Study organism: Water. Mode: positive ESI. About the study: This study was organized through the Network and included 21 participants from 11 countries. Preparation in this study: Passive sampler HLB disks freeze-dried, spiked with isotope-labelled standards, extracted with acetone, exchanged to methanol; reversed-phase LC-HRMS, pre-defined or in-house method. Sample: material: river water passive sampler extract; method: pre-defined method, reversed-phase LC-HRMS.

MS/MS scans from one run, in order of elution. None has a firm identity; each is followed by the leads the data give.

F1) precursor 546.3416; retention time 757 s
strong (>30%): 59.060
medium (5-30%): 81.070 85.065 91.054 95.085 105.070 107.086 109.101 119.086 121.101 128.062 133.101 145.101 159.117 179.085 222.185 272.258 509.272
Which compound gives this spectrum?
Low-mass fragments fit 159.117 C12H15+, 145.101 C11H13+, 121.101 C9H13+, 119.086 C9H11+, 109.101 C8H13+, 107.086 C8H11+, 105.070 C8H9+, 95.085 C7H11+, 91.054 C7H7+, 85.065 C5H9O+, 81.070 C6H9+, 59.060 C2H7N2+.

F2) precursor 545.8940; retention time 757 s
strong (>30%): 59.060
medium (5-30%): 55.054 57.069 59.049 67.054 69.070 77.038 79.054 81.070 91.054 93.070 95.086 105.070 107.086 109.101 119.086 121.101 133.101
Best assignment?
Low-mass fragments fit 121.101 C9H13+, 119.086 C9H11+, 109.101 C8H13+, 107.086 C8H11+, 105.070 C8H9+, 95.086 C7H11+, 93.070 C7H9+, 91.054 C7H7+, 81.070 C6H9+, 79.054 C6H7+, 77.038 C6H5+, 69.070 C5H9+, 67.054 C5H7+, 59.060 C2H7N2+, 59.049 C3H7O+, 57.069 C4H9+, 55.054 C4H7+. Often a marker: 91.054 (benzyl or tropylium); isomers are possible.

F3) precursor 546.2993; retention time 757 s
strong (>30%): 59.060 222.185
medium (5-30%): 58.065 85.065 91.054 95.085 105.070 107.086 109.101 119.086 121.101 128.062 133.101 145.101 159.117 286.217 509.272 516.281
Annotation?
Low-mass fragments fit 159.117 C12H15+, 145.101 C11H13+, 121.101 C9H13+, 119.086 C9H11+, 109.101 C8H13+, 107.086 C8H11+, 105.070 C8H9+, 95.085 C7H11+, 91.054 C7H7+, 85.065 C5H9O+, 59.060 C2H7N2+, 58.065 C3H8N+. Ranked ion formulas (unconfirmed): C29H44N3O5S+ (92% of fragment height).

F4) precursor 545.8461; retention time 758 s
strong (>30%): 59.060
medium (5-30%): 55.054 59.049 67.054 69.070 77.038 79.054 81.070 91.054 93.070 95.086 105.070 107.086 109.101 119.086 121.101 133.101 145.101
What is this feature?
Low-mass fragments fit 145.101 C11H13+, 121.101 C9H13+, 119.086 C9H11+, 109.101 C8H13+, 107.086 C8H11+, 105.070 C8H9+, 95.086 C7H11+, 93.070 C7H9+, 91.054 C7H7+, 81.070 C6H9+, 79.054 C6H7+, 77.038 C6H5+, 69.070 C5H9+, 67.054 C5H7+, 59.060 C2H7N2+, 59.049 C3H7O+, 55.054 C4H7+. Often a marker: 91.054 (benzyl or tropylium); isomers are possible.

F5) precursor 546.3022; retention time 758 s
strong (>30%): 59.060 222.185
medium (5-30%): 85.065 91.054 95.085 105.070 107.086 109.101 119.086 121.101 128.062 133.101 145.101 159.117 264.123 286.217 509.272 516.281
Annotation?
Low-mass fragments fit 159.117 C12H15+, 145.101 C11H13+, 121.101 C9H13+, 119.086 C9H11+, 109.101 C8H13+, 107.086 C8H11+, 105.070 C8H9+, 95.085 C7H11+, 91.054 C7H7+, 85.065 C5H9O+, 59.060 C2H7N2+.

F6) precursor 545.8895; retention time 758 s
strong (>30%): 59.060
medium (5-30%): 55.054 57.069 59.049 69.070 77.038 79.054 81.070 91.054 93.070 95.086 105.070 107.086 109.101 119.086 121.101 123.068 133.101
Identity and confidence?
Low-mass fragments fit 121.101 C9H13+, 119.086 C9H11+, 109.101 C8H13+, 107.086 C8H11+, 105.070 C8H9+, 95.086 C7H11+, 93.070 C7H9+, 91.054 C7H7+, 81.070 C6H9+, 79.054 C6H7+, 77.038 C6H5+, 69.070 C5H9+, 59.060 C2H7N2+, 59.049 C3H7O+, 55.054 C4H7+. Often a marker: 91.054 (benzyl or tropylium); isomers are possible.

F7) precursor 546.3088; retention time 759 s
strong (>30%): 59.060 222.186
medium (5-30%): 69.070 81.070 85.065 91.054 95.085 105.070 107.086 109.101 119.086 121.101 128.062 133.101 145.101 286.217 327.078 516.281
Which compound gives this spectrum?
Low-mass fragments fit 145.101 C11H13+, 121.101 C9H13+, 119.086 C9H11+, 109.101 C8H13+, 107.086 C8H11+, 105.070 C8H9+, 95.085 C7H11+, 91.054 C7H7+, 85.065 C5H9O+, 81.070 C6H9+, 69.070 C5H9+, 59.060 C2H7N2+.

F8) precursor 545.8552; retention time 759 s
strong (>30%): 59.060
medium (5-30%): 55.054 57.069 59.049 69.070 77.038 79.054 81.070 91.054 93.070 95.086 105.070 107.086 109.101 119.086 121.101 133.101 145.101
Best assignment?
Low-mass fragments fit 145.101 C11H13+, 121.101 C9H13+, 119.086 C9H11+, 109.101 C8H13+, 107.086 C8H11+, 105.070 C8H9+, 95.086 C7H11+, 93.070 C7H9+, 91.054 C7H7+, 81.070 C6H9+, 79.054 C6H7+, 77.038 C6H5+, 69.070 C5H9+, 59.060 C2H7N2+, 59.049 C3H7O+, 57.069 C4H9+, 55.054 C4H7+. Often a marker: 91.054 (benzyl or tropylium); isomers are possible.
